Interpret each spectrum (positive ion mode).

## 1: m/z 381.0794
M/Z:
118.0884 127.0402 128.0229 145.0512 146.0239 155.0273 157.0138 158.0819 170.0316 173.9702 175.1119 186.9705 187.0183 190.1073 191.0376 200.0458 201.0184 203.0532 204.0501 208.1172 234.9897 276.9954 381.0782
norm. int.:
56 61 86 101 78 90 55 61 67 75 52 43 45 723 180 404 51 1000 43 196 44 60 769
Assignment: Small ions: 158.0819 C7H12NO3+, 157.0138 C6H5O5+, 145.0512 C7H5N4+. Formula: undetermined. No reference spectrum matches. Eluted at 0.3 min.

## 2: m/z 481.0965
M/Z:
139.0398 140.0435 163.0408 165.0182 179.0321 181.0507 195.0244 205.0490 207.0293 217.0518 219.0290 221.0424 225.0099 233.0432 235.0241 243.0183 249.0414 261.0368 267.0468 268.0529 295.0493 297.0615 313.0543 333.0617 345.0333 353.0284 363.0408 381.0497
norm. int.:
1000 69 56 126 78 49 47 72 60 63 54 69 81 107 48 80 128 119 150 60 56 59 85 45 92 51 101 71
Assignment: Small ions: 139.0398 C7H7O3+. Candidate ion formulas, none certain: C15H22N4O12P+ (score 0.15, explains 96%). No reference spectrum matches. Eluted at 0.7 min.

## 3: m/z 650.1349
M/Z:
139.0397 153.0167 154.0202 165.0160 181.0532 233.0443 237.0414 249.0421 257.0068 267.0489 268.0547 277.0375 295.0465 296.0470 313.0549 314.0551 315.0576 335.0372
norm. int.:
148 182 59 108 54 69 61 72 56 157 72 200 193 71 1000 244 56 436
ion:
[C7H7O3+] - - - - [C12H9O5+] - - - - - - [C16H9NO5+•] - [C13H13O9+] - - -
Assignment: Tentative composition C28H28NO17+. Confidence 0.82. Eluted at 1.8 min.

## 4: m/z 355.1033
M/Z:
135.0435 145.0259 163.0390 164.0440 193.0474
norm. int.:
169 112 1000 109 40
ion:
[C8H7O2+] - [C9H7O3+] - -
Assignment: [M+H]+ of C16H18O9; best candidate, uncertain: Chlorogenic Acid, O=C(C=Cc1ccc(O)c(O)c1)OC1CC(O)(C(=O)O)CC(O)C1O. Confidence 0.58. Eluted at 2.4 min.
Ranked candidates for C16H18O9 [M+H]+: Chlorogenic Acid, O=C(C=Cc1ccc(O)c(O)c1)OC1CC(O)(C(=O)O)CC(O)C1O, p=58% | Cryptochlorogenic acid, O=C(C=Cc1ccc(O)c(O)c1)OC1C(O)CC(O)(C(=O)O)CC1O, p=4% | other, p=38%

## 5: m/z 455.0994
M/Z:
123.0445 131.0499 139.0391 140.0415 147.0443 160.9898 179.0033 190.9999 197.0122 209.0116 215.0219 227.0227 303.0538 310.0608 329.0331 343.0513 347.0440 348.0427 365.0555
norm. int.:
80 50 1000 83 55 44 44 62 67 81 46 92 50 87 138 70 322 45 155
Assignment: Small ions: 139.0391 C7H7O3+, 123.0445 C7H7O2+. Formula: undetermined. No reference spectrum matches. Eluted at 3.1 min.

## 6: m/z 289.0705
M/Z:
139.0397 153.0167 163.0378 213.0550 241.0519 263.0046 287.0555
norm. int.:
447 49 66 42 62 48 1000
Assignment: Ion C15H13O6+, likely [M+H]+ of C15H12O6; structure open. Eluted at 3.4 min.

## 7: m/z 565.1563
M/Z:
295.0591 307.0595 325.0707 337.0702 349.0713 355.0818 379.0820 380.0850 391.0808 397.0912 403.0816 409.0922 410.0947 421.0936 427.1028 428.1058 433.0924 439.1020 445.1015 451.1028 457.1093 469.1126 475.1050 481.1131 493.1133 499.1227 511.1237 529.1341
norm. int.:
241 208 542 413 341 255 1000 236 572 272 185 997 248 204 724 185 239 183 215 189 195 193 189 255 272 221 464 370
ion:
[C17H11O5+] [C18H11O5+] [C18H13O6+] [C19H13O6+] - [C19H15O7+] - - - [C21H17O8+] [C23H15O7+] - - [C23H17O8+] [C22H19O9+] - [C24H17O8+] [C23H19O9+] - [C24H19O9+] - [C24H21O10+ (C2H8O4 lost)] [C26H19O9+ (H10O5 lost)] [C25H21O10+ (CH8O4 lost)] [C26H21O10+ (H8O4 lost)] [C25H23O11+ (CH6O3 lost)] [C26H23O11+ (3 H2O lost)] [C26H25O12+ (2 H2O lost)]
Assignment: Ion formula C26H29O14+; adduct and structure open. Confidence 1.00. Eluted at 3.5 min.

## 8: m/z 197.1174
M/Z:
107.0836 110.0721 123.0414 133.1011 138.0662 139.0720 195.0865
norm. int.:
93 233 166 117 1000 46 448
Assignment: Ion formula C11H17O3+; adduct and structure open. This scan alone may not settle the call. Eluted at 3.7 min.

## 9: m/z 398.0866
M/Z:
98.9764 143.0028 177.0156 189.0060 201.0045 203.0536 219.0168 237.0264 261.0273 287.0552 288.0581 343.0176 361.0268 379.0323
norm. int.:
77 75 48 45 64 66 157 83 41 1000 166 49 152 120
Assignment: Formula: undetermined. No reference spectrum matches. Eluted at 3.9 min.

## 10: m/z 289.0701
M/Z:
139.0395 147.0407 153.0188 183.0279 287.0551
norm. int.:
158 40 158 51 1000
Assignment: Reads as calcium adduct ion (CaC9H17N2O6+). Confidence 0.69. Eluted at 4.1 min.

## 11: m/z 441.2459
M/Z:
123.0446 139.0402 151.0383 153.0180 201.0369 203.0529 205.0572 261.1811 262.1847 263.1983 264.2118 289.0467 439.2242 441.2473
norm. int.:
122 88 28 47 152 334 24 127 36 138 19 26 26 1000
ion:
[C7H7O2+] - [C8H7O3+] [C7H5O4+] [C6H10NaO6+] [C6H12NaO6+] - - - [C15H28NaO2+] - - - [C21H38NaO8+ (precursor)]
Assignment: Ion C21H38NaO8+, likely [M+Na]+ of C21H38O8; structure open. This scan alone may not settle the call. Confidence 0.88. Eluted at 4.2 min.

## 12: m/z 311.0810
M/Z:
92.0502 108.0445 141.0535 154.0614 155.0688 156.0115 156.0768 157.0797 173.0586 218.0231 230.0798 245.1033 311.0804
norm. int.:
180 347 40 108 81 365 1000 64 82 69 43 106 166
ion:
[C6H6N+ (piece *c1ccc(N)cc1)] [C6H6NO+] - [C6H8N3O2+ (piece *Nc1cc(OC)nc(OC)n1)] - [C6H6NO2S+ (piece *S(=O)(=O)c1ccc(N)cc1)] [C6H10N3O2+ (piece *Nc1cc(OC)nc(OC)n1)] - - [C6H8N3O4S+ (piece *S(=O)(=O)Nc1cc(OC)nc(OC)n1)] - [C12H13N4O2+ (H2O2S lost)] [C12H15N4O4S+ (precursor)]
Assignment: Likely Sulfadimethoxine, COc1cc(NS(=O)(=O)c2ccc(N)cc2)nc(OC)n1 (C12H14N4O4S, [M+H]+). Confidence 0.79. Eluted at 4.4 min.
Ranked candidates for C12H14N4O4S [M+H]+: Sulfadimethoxine, COc1cc(NS(=O)(=O)c2ccc(N)cc2)nc(OC)n1, p=79% | sulphamoprine, COc1cc(OC)nc(NS(=O)(=O)c2ccc(N)cc2)n1, p=9% | Sulfadoxine, COc1ncnc(NS(=O)(=O)c2ccc(N)cc2)c1OC, p=5% | other, p=7%

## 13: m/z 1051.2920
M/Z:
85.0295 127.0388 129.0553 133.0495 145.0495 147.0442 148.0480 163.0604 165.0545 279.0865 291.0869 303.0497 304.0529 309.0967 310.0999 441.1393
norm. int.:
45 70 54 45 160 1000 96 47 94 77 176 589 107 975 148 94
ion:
[C4H5O2+] [C6H7O3+] [C6H9O3+] [C5H9O4+] [C6H9O4+] [C9H7O2+] - [C6H11O5+] [C9H9O3+] [C14H15O6+] [C15H15O6+] [C15H11O7+] - [C15H17O7+] - [C20H25O11+]
Assignment: Ion C47H55O27+, likely [M+H]+ of C47H54O27; structure open. Confidence 0.97. Eluted at 4.4 min.
Ranked candidates for C47H54O27 [M+H]+: Camelliquercetiside A, CC1OC(OCC2OC(Oc3c(-c4ccc(O)c(O)c4)oc4cc(O)cc(O)c4c3=O)C(OC(=O)C=Cc3ccc(O)cc3)C(OC3OCC(O)C(O)C3O)C2O)C(O)C(OC2OC(CO)C(O)C(O)C2O)C1O, p=11% | other, p=89%

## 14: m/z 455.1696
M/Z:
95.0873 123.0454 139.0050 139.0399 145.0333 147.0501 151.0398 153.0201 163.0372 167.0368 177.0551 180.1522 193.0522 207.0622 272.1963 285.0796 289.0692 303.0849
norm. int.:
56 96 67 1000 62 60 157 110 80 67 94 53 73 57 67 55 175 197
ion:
- - - [C7H7O3+] - - [C8H7O3+] - - - [C10H9O3+] - - - - - - -
Assignment: Tentative composition C25H27O8+. This scan alone may not settle the call. Confidence 0.75. Eluted at 4.4 min.

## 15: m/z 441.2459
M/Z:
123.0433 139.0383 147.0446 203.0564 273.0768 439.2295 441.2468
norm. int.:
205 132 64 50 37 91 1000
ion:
[C7H7O2+] [C7H7O3+] [C9H7O2+] - - - [C21H38NaO8+ (precursor)]
Assignment: Tentative composition C21H38NaO8+. Confidence 0.73. Eluted at 4.5 min.

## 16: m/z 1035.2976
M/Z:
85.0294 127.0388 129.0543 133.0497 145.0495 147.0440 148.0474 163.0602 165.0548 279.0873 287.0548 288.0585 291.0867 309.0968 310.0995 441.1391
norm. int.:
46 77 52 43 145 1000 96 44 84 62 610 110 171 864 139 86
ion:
[C4H5O2+] [C6H7O3+] [C6H9O3+] [C5H9O4+] [C6H9O4+] [C9H7O2+] - [C6H11O5+] [C9H9O3+] [C14H15O6+] [C15H11O6+] - [C15H15O6+] [C15H17O7+] - [C20H25O11+]
Assignment: Tentatively CC1OC(OCC2OC(Oc3c(-c4ccc(O)cc4)oc4cc(O)cc(O)c4c3=O)C(OC(=O)C=Cc3ccc(O)cc3)C(OC3OCC(O)C(O)C3O)C2O)C(O)C(OC2OC(CO)C(O)C(O)C2O)C1O or a related isomer (C47H54O26, [M+H]+). Likely class: Flavonoids. Confidence 0.53. Eluted at 4.5 min.
Ranked candidates for C47H54O26 [M+H]+: CC1OC(OCC2OC(Oc3c(-c4ccc(O)cc4)oc4cc(O)cc(O)c4c3=O)C(OC(=O)C=Cc3ccc(O)cc3)C(OC3OCC(O)C(O)C3O)C2O)C(O)C(OC2OC(CO)C(O)C(O)C2O)C1O, p=40% | CC1OC(OCC2OC(Oc3c(-c4ccc(O)cc4)oc4cc(O)cc(O)c4c3=O)C(OC(=O)C=Cc3ccc(O)cc3)C(OC3OC(CO)C(O)C(O)C3O)C2O)C(O)C(OC2OCC(O)C(O)C2O)C1O (in silico), p=4% | other, p=56%

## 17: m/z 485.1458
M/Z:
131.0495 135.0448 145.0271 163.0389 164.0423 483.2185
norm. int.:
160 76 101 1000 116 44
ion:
[C9H7O+] [C8H7O2+] - [C9H7O3+] - -
Assignment: Tentatively O=C(C=Cc1ccccc1)OC1CC(O)(C(=O)O)CC(OC(=O)C=Cc2ccc(O)c(O)c2)C1O or a related isomer (C25H24O10, [M+H]+). Confidence 0.52. Eluted at 4.7 min.
Ranked candidates for C25H24O10 [M+H]+: O=C(C=Cc1ccccc1)OC1CC(O)(C(=O)O)CC(OC(=O)C=Cc2ccc(O)c(O)c2)C1O, p=36% | O=C(C=Cc1ccc(O)c(O)c1)OC1CC(O)(C(=O)O)CC(O)C1OC(=O)C=Cc1ccccc1 (in silico), p=6% | O=C(C=Cc1ccccc1)OC1CC(O)(C(=O)O)CC(O)C1OC(=O)C=Cc1ccc(O)c(O)c1 (in silico), p=6% | other, p=52%

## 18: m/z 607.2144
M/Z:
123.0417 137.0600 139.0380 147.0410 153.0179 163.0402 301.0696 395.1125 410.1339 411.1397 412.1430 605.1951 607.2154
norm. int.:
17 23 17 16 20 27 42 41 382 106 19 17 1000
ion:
[C5H8NaO2+] [C8H9O2+] - [C7H8NaO2+] [C7H5O4+] - - [C22H19O7+] [C21H23NaO7+•] - - - [C31H36NaO11+ (precursor)]
Assignment: Ion C31H36NaO11+, likely [M+Na]+ of C31H36O11; structure open. Likely class: Furanoid lignans. Confidence 0.92. Eluted at 4.9 min.
Ranked candidates for C31H36O11 [M+Na]+: buddlenol B, COc1cc(C(O)C(CO)Oc2c(OC)cc(C3Oc4c(OC)cc(C=CCO)cc4C3CO)cc2OC)ccc1O, p=25% | Hedyotol C, COc1cc(C(O)C(CO)Oc2c(OC)cc(C3OCC4C(c5ccc(O)c(OC)c5)OCC34)cc2OC)ccc1O, p=23% | other, p=52%

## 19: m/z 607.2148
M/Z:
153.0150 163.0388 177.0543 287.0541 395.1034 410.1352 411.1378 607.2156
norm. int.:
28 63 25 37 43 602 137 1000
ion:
- [C9H7O3+] [C10H9O3+] - - - - [C31H36NaO11+ (precursor)]
Assignment: Ion C31H36NaO11+, likely [M+Na]+ of C31H36O11; structure open. Likely class: Furanoid lignans. Confidence 0.93. Eluted at 4.9 min.
Ranked candidates for C31H36O11 [M+Na]+: buddlenol B, COc1cc(C(O)C(CO)Oc2c(OC)cc(C3Oc4c(OC)cc(C=CCO)cc4C3CO)cc2OC)ccc1O, p=25% | Hedyotol C, COc1cc(C(O)C(CO)Oc2c(OC)cc(C3OCC4C(c5ccc(O)c(OC)c5)OCC34)cc2OC)ccc1O, p=23% | other, p=52%

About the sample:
Source given for the study: food metagenome
Mass spectrometer: maXis
Setting: food
Food type: Tea_oolong
Extract: ethanol
Method: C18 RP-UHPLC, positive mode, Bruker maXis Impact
Material: bao zhong oolong
Project: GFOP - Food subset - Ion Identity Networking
